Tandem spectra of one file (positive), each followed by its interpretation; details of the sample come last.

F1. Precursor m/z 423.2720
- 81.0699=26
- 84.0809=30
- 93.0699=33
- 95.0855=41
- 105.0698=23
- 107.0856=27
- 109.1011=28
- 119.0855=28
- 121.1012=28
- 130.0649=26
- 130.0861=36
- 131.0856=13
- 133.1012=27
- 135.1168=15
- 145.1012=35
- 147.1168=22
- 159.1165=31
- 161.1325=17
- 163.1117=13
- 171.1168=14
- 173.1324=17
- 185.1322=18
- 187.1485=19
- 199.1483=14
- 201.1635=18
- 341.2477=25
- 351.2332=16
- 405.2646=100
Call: Fragments with one fitting formula: 173.1324 C13H17+, 171.1168 C13H15+, 163.1117 C11H15O+, 161.1325 C12H17+, 159.1165 C12H15+, 147.1168 C11H15+, 145.1012 C11H13+, 135.1168 C10H15+, 133.1012 C10H13+, 131.0856 C10H11+, 130.0861 C6H12NO2+, 130.0649 C9H8N+, 121.1012 C9H13+, 119.0855 C9H11+, 109.1011 C8H13+, 107.0856 C8H11+, 105.0698 C8H9+, 95.0855 C7H11+, 93.0699 C7H9+, 84.0809 C5H10N+, 81.0699 C6H9+. Commonly read as 130.0649 (indole methylene), 84.0809 (lysine or pipecolate immonium), though other structures fit. Formula: undetermined. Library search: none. Elutes at 4.9 min.

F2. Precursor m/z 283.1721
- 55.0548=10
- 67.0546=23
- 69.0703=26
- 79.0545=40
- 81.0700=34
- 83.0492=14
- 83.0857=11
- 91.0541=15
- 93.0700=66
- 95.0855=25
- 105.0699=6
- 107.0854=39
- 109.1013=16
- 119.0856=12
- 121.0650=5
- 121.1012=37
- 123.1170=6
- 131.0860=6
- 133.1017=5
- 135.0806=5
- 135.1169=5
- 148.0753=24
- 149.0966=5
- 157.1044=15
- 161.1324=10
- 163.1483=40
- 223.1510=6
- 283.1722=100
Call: Ion formula probably C16H27O2S+. Another ion of the same compound would help confirm this. Estimated probability 0.88. Elutes at 4.9 min.
Peaks: 55.0548 C4H7+; 67.0546 C5H7+; 69.0703 C5H9+; 79.0545 C6H7+; 81.0700 C6H9+; 83.0492 C5H7O+; 83.0857 C6H11+; 91.0541 C7H7+; 93.0700 C7H9+; 95.0855 C7H11+; 105.0699 C8H9+; 107.0854 C8H11+; 109.1013 C8H13+; 119.0856 C9H11+; 121.0650 C8H9O+; 121.1012 C9H13+; 123.1170 C9H15+; 131.0860 C10H11+; 133.1017 C10H13+; 135.0806 C9H11O+; 135.1169 C10H15+; 149.0966 C10H13O+; 157.1044 C9H17S+; 161.1324 C12H17+; 163.1483 C12H19+; 223.1510 C14H23S+ (C2H4O2 lost); 283.1722 C16H27O2S+ (precursor)

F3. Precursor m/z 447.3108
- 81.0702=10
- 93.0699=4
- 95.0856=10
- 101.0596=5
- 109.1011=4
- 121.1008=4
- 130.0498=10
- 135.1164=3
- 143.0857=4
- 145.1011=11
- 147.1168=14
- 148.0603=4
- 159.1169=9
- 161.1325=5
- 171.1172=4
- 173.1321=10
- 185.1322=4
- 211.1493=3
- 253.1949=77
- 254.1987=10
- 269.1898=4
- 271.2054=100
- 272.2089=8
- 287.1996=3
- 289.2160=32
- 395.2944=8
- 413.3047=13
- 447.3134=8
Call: C27H43O5+; most likely C27H42O5 as [M+H]+. No structure assigned. Likely class: Steroids and steroid derivatives. Estimated probability 0.87. Elutes at 4.9 min.
Peaks: 81.0702 C6H9+; 95.0856 C7H11+; 101.0596 C5H9O2+; 145.1011 C11H13+; 147.1168 C11H15+; 159.1169 C12H15+; 161.1325 C12H17+; 171.1172 C13H15+; 173.1321 C13H17+; 185.1322 C14H17+; 253.1949 C19H25+; 269.1898 C19H25O+; 271.2054 C19H27O+; 289.2160 C19H29O2+; 447.3134 C27H43O5+ (precursor)

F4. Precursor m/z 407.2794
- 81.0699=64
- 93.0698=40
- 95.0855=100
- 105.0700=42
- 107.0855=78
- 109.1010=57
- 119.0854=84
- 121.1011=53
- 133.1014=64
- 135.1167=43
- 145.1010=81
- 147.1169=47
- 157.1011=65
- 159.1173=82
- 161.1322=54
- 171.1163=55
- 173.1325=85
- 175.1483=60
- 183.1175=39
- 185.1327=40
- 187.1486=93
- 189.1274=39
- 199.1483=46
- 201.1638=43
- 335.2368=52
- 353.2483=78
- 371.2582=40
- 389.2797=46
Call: Neutral losses: 2 H2O to 371.2582, 3 H2O to 353.2483. Fragments with one fitting formula: 173.1325 C13H17+, 171.1163 C13H15+, 161.1322 C12H17+, 159.1173 C12H15+, 157.1011 C12H13+, 147.1169 C11H15+, 145.1010 C11H13+, 135.1167 C10H15+, 133.1014 C10H13+, 121.1011 C9H13+, 119.0854 C9H11+, 109.1010 C8H13+, 107.0855 C8H11+, 105.0700 C8H9+, 95.0855 C7H11+, 93.0698 C7H9+, 81.0699 C6H9+. Formula: undetermined. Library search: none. Elutes at 4.9 min.

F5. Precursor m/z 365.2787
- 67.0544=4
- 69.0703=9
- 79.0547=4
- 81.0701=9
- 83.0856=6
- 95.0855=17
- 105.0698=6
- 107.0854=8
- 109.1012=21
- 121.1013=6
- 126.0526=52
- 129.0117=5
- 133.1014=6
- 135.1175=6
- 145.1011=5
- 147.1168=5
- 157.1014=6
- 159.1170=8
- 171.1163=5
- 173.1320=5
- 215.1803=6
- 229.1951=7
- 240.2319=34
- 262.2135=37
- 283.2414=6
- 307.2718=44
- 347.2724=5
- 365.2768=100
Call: [M+Na]+ of C19H38N2O3; probably Lauramidopropyl betaine, CCCCCCCCCCCC(=O)NCCC[N+](C)(C)CC(=O)[O-] or a near isomer. Estimated probability 0.88. Elutes at 4.9 min.
Peaks: 67.0544 C5H7+; 69.0703 C5H9+; 79.0547 C6H7+; 81.0701 C6H9+; 83.0856 C6H11+; 95.0855 C7H11+; 105.0698 C8H9+; 107.0854 C8H11+; 109.1012 C8H13+; 121.1013 C9H13+; 126.0526 C4H9NNaO2+; 133.1014 C10H13+; 135.1175 C10H15+; 145.1011 C11H13+; 147.1168 C11H15+; 157.1014 C12H13+; 159.1170 C12H15+; 171.1163 C13H15+; 173.1320 C13H17+; 215.1803 C16H23+; 229.1951 C17H25+; 240.2319 C15H30NO+; 262.2135 C15H29NNaO+; 307.2718 C17H36N2NaO+ (C2H2O2 lost); 365.2768 C19H38N2NaO3+ (precursor)
Structure candidates for C19H38N2O3 [M+Na]+, most likely first: Lauramidopropyl betaine, CCCCCCCCCCCC(=O)NCCC[N+](C)(C)CC(=O)[O-] 0.88; other 0.12

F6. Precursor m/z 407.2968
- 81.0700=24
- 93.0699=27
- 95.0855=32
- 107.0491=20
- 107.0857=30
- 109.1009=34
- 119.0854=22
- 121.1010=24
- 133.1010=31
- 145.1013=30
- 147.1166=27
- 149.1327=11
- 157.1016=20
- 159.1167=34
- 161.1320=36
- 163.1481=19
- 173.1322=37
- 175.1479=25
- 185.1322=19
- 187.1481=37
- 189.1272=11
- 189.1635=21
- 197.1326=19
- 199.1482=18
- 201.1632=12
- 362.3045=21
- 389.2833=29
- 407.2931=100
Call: Fragments with one fitting formula: 173.1322 C13H17+, 163.1481 C12H19+, 161.1320 C12H17+, 159.1167 C12H15+, 157.1016 C12H13+, 149.1327 C11H17+, 147.1166 C11H15+, 145.1013 C11H13+, 133.1010 C10H13+, 121.1010 C9H13+, 119.0854 C9H11+, 109.1009 C8H13+, 107.0857 C8H11+, 107.0491 C7H7O+, 95.0855 C7H11+, 93.0699 C7H9+, 81.0700 C6H9+. Formula: undetermined. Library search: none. Elutes at 5.0 min.

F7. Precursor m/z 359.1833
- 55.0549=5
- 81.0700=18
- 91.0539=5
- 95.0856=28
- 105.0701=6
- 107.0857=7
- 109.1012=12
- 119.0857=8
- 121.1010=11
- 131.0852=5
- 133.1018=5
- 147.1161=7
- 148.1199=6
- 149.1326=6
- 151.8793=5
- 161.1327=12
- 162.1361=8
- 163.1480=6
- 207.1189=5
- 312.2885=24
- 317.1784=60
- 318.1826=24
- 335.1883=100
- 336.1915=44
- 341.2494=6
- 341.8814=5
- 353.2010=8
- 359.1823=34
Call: Ion formula probably C19H28NaO5+. This scan alone may not settle the call. Elutes at 5.0 min.

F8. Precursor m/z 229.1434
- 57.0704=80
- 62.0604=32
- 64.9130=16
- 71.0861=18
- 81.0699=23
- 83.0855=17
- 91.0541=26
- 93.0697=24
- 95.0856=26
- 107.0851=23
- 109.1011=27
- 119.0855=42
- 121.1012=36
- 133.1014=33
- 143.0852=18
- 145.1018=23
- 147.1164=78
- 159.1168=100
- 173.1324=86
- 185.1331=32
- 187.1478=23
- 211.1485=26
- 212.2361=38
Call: C12H21O4+; most likely C12H20O4 as [M+H]+. No structure assigned. Estimated probability 0.74. Elutes at 5.0 min.
Peaks: 57.0704 C4H9+; 71.0861 C5H11+; 81.0699 C6H9+; 83.0855 C6H11+; 91.0541 C7H7+; 93.0697 C7H9+; 95.0856 C7H11+; 107.0851 C8H11+; 109.1011 C8H13+; 119.0855 C9H11+; 121.1012 C9H13+; 133.1014 C10H13+ (C2H8O4 lost); 143.0852 C11H11+ (CH10O4 lost); 145.1018 C11H13+ (CH8O4 lost); 147.1164 C11H15+ (CH6O4 lost)

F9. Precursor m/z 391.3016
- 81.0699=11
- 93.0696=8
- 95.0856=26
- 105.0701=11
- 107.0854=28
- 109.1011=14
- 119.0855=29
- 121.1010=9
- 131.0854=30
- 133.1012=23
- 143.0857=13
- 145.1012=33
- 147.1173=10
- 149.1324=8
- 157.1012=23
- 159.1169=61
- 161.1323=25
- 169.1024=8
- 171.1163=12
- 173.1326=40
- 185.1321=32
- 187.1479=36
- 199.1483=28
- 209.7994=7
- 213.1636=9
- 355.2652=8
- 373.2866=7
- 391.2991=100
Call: Ion formula probably C28H39O+. Estimated probability 0.75. Elutes at 5.0 min.
Peaks: 81.0699 C6H9+; 93.0696 C7H9+; 95.0856 C7H11+; 105.0701 C8H9+; 107.0854 C8H11+; 109.1011 C8H13+; 119.0855 C9H11+; 121.1010 C9H13+; 131.0854 C10H11+; 133.1012 C10H13+; 143.0857 C11H11+; 145.1012 C11H13+; 147.1173 C11H15+; 149.1324 C11H17+; 157.1012 C12H13+; 159.1169 C12H15+; 161.1323 C12H17+; 171.1163 C13H15+; 173.1326 C13H17+; 185.1321 C14H17+; 187.1479 C14H19+; 199.1483 C15H19+; 213.1636 C16H21+; 391.2991 C28H39O+ (precursor)

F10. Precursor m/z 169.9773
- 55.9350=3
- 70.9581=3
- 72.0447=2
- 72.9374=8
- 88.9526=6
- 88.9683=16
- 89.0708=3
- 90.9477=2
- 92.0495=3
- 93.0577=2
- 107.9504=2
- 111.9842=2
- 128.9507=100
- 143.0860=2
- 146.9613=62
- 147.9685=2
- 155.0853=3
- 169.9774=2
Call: Likely inorganic or metal-containing ion. Estimated probability 0.80. Elutes at 5.1 min.

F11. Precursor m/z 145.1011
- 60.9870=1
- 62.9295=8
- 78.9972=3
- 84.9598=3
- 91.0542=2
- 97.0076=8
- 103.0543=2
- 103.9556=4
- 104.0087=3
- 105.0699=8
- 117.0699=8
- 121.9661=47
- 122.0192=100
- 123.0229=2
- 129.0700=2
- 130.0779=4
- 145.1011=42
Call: The ion is C11H13+. This scan alone may not settle the call. Much of the strong signal is not assigned to this ion. Elutes at 5.1 min.

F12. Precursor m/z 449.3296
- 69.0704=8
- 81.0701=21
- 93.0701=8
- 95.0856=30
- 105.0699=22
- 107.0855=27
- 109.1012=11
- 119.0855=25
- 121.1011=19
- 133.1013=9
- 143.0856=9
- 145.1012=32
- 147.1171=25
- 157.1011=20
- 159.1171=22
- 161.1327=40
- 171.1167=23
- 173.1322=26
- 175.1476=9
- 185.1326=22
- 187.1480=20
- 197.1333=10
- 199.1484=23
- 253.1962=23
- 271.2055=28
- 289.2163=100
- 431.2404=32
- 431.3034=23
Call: Fragments with one fitting formula: 173.1322 C13H17+, 171.1167 C13H15+, 161.1327 C12H17+, 159.1171 C12H15+, 157.1011 C12H13+, 147.1171 C11H15+, 145.1012 C11H13+, 143.0856 C11H11+, 133.1013 C10H13+, 121.1011 C9H13+, 119.0855 C9H11+, 109.1012 C8H13+, 107.0855 C8H11+, 105.0699 C8H9+, 95.0856 C7H11+, 93.0701 C7H9+, 81.0701 C6H9+, 69.0704 C5H9+. Formula: undetermined. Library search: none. Elutes at 5.1 min.

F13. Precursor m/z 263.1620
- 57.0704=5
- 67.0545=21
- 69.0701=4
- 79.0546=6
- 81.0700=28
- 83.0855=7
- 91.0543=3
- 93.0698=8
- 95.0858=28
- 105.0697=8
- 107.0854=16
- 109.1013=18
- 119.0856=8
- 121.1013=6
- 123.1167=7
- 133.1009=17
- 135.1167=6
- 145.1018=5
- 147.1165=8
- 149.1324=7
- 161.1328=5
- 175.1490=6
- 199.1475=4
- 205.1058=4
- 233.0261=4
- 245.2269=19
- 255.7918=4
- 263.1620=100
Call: Ion formula probably C14H24NaO3+. Estimated probability 0.72. Elutes at 5.1 min.
Peaks: 57.0704 C4H9+; 67.0545 C5H7+; 69.0701 C5H9+; 79.0546 C6H7+; 81.0700 C6H9+; 83.0855 C6H11+; 91.0543 C7H7+; 93.0698 C7H9+; 95.0858 C7H11+; 105.0697 C8H9+; 107.0854 C8H11+; 109.1013 C8H13+; 119.0856 C9H11+; 121.1013 C9H13+; 123.1167 C9H15+; 133.1009 C10H13+; 135.1167 C10H15+; 145.1018 C11H13+; 147.1165 C11H15+; 149.1324 C11H17+; 161.1328 C12H17+; 175.1490 C13H19+ (CH5NaO3 lost); 263.1620 C14H24NaO3+ (precursor)

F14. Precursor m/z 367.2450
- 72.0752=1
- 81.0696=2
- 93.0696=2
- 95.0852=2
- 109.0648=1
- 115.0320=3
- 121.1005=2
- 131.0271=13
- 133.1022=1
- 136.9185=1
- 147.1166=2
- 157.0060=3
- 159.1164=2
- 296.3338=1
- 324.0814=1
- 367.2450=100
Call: Ion formula probably C19H36NaO5+. This scan alone may not settle the call. Elutes at 5.1 min.

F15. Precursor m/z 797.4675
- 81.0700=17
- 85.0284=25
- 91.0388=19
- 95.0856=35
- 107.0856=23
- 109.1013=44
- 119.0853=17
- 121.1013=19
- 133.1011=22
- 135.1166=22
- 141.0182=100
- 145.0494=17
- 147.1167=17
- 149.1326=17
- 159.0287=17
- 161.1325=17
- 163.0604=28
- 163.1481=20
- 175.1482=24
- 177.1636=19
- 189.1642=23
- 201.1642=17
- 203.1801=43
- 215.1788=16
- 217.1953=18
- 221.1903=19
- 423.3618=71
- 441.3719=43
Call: Tentatively Soyasaponin III, CC1(C)CC(O)C2(C)CCC3(C)C(=CCC4C5(C)CCC(OC6OC(C(=O)O)C(O)C(O)C6OC6OC(CO)C(O)C(O)C6O)C(C)(CO)C5CCC43C)C2C1 or a related isomer (C42H68O14, [M+H]+). Estimated probability 0.52. Elutes at 5.1 min.
Peaks: 81.0700 C6H9+; 85.0284 C4H5O2+; 91.0388 C3H7O3+; 95.0856 C7H11+; 107.0856 C8H11+; 109.1013 C8H13+; 119.0853 C9H11+; 121.1013 C9H13+; 133.1011 C10H13+; 135.1166 C10H15+; 141.0182 C6H5O4+; 145.0494 C6H9O4+; 147.1167 C11H15+; 149.1326 C11H17+; 159.0287 C6H7O5+; 161.1325 C12H17+; 163.0604 C6H11O5+; 163.1481 C12H19+; 175.1482 C13H19+; 177.1636 C13H21+; 189.1642 C14H21+; 201.1642 C15H21+; 203.1801 C15H23+; 215.1788 C16H23+; 217.1953 C16H25+; 221.1903 C15H25O+; 423.3618 C30H47O+; 441.3719 C30H49O2+
Structure candidates for C42H68O14 [M+H]+, most likely first: Soyasaponin III, CC1(C)CC(O)C2(C)CCC3(C)C(=CCC4C5(C)CCC(OC6OC(C(=O)O)C(O)C(O)C6OC6OC(CO)C(O)C(O)C6O)C(C)(CO)C5CCC43C)C2C1 0.29; other 0.71

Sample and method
Species: Mus musculus
MS platform: Q Exactive
Sample: strain: C57BL/6N; latitude and longitude as deposited: 42.06 N, 87.67 W; time: surgery; treatment: MV; method: C18 reverse phase, positive mode, Q Exactive; extract: methanol-water (1:1); sleep: sleep deprivation; material: stool
Data set: ONR Primary - Stool
Accession: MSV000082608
